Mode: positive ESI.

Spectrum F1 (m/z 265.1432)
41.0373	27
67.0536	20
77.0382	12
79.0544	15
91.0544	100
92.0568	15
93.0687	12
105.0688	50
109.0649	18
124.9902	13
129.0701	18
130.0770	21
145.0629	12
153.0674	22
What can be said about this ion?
C15H21O4+; most likely C15H20O4 as [M+H]+. No structure assigned. (p = 0.82). It comes off at 1.4 min.
Annotated peaks: 67.0536 C5H7+ | 77.0382 C6H5+ | 79.0544 C6H7+ | 91.0544 C7H7+ | 93.0687 C7H9+ | 105.0688 C8H9+ | 109.0649 C7H9O+ | 129.0701 C10H9+ | 130.0770 C10H10+•
Ranked candidates for C15H20O4 [M+H]+: 0.34 C=C1C(=O)OCC1CC=C(C)CC1CC(C)C(=O)O1 | 0.05 Illudin S, CC1=C2C(=CC(C)(CO)C2O)C(=O)C(C)(O)C12CC2 | 0.61 something else

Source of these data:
Sample origin: Thapsia garganica
Preparation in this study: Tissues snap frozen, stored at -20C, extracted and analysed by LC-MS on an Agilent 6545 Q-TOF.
Title: Thapsia Chemical Defense
Keywords: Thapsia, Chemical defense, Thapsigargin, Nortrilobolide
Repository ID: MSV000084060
